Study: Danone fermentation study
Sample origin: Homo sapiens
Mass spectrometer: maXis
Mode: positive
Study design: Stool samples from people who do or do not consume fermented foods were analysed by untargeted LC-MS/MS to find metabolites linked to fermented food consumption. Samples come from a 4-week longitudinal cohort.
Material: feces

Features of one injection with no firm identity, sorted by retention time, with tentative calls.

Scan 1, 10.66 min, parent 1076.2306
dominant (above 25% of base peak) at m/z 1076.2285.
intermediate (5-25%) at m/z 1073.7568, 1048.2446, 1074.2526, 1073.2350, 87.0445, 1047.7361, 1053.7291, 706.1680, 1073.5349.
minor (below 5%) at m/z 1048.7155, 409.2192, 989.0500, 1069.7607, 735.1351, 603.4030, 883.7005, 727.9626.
Low-mass fragments fit 87.0445 C4H7O2+. No confident formula. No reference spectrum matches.

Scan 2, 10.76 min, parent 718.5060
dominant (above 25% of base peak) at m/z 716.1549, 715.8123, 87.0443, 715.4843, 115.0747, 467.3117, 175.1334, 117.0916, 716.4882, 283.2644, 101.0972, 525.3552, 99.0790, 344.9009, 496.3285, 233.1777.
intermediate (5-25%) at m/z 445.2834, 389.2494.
Low-mass fragments fit 117.0916 C6H13O2+, 87.0443 C4H7O2+. No confident formula. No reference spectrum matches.

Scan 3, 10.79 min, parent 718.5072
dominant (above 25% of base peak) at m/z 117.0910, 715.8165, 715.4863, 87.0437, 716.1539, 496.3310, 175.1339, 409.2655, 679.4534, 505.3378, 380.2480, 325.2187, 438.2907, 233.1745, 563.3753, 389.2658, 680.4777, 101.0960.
Low-mass fragments fit 117.0910 C6H13O2+, 101.0960 C6H13O+, 87.0437 C4H7O2+. No confident formula. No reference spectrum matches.

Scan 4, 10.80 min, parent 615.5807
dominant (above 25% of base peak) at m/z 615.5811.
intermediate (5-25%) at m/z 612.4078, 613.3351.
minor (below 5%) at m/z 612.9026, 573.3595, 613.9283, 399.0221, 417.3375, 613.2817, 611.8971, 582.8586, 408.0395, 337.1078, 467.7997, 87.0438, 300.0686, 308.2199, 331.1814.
Ion formula probably C38H76N2NaO2+. This ion alone may not settle the call.

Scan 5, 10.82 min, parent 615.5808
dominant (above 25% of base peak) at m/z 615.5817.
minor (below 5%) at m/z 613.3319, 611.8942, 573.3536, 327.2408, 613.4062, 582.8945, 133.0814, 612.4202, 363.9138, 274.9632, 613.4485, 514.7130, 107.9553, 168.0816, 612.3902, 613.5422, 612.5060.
Ion formula probably C38H76N2NaO2+. This ion alone may not settle the call.

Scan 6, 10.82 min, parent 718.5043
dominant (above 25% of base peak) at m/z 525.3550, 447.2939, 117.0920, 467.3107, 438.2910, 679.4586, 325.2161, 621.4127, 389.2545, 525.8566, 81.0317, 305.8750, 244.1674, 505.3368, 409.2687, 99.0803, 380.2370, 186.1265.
Low-mass fragments fit 99.0803 C6H11O+. No confident formula. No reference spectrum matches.

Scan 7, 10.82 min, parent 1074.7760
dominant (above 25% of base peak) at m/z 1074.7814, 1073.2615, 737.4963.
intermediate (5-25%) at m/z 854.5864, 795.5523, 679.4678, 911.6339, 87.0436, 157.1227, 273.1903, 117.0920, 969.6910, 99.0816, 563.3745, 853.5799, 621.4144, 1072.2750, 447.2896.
Low-mass fragments fit 157.1227 C9H17O2+, 87.0436 C4H7O2+. No confident formula. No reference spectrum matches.

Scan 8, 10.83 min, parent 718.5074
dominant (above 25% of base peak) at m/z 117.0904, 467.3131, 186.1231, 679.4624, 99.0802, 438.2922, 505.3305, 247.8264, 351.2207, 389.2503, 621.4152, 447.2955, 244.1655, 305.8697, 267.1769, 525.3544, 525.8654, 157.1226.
Low-mass fragments fit 157.1226 C9H17O2+, 99.0802 C6H11O+. No confident formula. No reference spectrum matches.

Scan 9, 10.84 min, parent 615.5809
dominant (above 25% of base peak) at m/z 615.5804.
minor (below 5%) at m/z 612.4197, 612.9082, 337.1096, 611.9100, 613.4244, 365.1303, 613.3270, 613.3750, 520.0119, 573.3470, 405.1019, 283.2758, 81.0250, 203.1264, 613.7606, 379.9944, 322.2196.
Ion formula probably C38H76N2NaO2+. This ion alone may not settle the call.

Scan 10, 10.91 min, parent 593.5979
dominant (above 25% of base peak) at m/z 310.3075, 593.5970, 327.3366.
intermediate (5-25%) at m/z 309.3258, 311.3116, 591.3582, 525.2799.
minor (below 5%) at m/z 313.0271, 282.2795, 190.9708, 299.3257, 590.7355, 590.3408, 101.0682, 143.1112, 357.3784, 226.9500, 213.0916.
Composition C38H77N2O2+; not identified further. This scan alone may not settle the call.

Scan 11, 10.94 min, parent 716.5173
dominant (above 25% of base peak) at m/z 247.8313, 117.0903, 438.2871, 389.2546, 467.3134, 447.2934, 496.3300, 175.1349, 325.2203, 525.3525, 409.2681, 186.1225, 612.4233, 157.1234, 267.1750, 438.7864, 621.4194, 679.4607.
No confident formula. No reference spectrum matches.

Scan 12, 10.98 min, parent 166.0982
dominant (above 25% of base peak) at m/z 166.0959 [C8H12N3O+ precursor], 124.0865 [C6H10N3+ (loss of C2H2O)].
intermediate (5-25%) at m/z 125.0890.
minor (below 5%) at m/z 125.0707 [C6H9N2O+ (loss of C2H3N)], 148.0827, 123.9041, 84.0468, 136.0376, 85.0477.
Ion formula probably C8H12N3O+. This scan alone may not settle the call.
Ranked candidates for C8H11N3O [M+H]+: CC(=O)Nc1cnc(C)nc1C (in silico): 5% | N-(2,5-dimethylpyrimidin-4-yl)acetamide, CC(=O)Nc1nc(C)ncc1C (in silico): 4% | N-(4,6-dimethylpyrimidin-2-yl)acetamide, CC(=O)Nc1nc(C)cc(C)n1: 4% | 1-(4,6-dimethyl-1,3,5-triazin-2-yl)propan-2-one, CC(=O)Cc1nc(C)nc(C)n1: 4% | other: 83%

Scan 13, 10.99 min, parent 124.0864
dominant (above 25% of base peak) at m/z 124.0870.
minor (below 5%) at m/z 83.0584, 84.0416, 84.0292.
Composition C6H10N3+; not identified further. This scan alone may not settle the call.

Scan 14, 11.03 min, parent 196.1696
dominant (above 25% of base peak) at m/z 196.1694 [C12H22NO+ precursor].
intermediate (5-25%) at m/z 155.1429 [C10H19O+ (loss of C2H3N)], 99.0799 [C6H11O+ (loss of C6H11N)], 154.1600.
minor (below 5%) at m/z 137.1301, 85.0648 [C5H9O+ (loss of C7H13N)], 83.0861 [C6H11+ (loss of C6H11NO)], 95.0843, 111.1157, 156.1446, 81.0468, 138.0673, 135.0402, 142.1238, 156.0714, 180.0779.
Composition C12H22NO+; not identified further. This scan alone may not settle the call.

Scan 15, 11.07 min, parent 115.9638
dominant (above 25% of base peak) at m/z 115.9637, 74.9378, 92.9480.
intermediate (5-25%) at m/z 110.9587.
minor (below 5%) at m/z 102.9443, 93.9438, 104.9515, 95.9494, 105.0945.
Reads as inorganic or metal-containing ion.

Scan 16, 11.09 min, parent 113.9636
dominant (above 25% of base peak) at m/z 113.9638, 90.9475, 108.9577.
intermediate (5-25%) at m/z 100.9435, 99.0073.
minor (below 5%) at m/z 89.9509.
Reads as inorganic or metal-containing ion.

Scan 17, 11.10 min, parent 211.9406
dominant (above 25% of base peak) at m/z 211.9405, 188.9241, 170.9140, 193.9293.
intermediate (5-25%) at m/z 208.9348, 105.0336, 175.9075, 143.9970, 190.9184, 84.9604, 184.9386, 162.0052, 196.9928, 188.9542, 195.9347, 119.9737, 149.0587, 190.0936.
Reads as inorganic or metal-containing ion.

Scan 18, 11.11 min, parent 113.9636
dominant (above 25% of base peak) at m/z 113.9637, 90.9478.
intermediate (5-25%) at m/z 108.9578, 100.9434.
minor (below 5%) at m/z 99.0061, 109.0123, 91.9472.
Reads as inorganic or metal-containing ion.

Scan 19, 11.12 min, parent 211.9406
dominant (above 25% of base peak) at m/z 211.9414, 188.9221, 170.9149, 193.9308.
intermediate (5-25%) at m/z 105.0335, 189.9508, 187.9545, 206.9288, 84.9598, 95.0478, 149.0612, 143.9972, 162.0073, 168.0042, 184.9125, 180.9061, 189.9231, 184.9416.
Reads as inorganic or metal-containing ion.

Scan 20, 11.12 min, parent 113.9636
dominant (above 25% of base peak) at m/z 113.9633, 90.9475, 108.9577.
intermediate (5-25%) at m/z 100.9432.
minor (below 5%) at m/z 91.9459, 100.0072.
Reads as inorganic or metal-containing ion.

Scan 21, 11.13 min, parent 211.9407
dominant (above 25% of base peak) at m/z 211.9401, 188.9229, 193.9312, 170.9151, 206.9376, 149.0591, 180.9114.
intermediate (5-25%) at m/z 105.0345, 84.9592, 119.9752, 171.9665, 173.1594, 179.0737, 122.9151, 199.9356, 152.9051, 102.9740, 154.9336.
Reads as inorganic or metal-containing ion.

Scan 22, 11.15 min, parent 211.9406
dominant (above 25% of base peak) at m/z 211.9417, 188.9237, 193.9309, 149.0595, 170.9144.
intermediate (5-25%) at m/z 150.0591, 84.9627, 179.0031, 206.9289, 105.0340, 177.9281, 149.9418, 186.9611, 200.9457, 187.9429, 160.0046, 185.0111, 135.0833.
Reads as inorganic or metal-containing ion.

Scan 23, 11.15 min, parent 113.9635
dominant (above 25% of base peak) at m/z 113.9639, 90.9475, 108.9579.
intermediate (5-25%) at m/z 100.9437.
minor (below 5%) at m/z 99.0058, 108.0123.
Reads as inorganic or metal-containing ion.

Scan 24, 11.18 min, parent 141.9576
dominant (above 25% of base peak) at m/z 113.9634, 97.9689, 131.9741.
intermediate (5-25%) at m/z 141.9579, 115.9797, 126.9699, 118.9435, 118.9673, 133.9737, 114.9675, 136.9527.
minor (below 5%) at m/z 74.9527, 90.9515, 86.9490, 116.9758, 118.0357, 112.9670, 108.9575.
Reads as inorganic or metal-containing ion.

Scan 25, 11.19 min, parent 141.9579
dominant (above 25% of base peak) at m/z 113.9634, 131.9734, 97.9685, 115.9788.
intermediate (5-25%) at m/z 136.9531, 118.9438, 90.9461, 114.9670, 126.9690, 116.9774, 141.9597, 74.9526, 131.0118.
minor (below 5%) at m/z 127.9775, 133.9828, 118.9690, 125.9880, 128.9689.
Reads as inorganic or metal-containing ion.
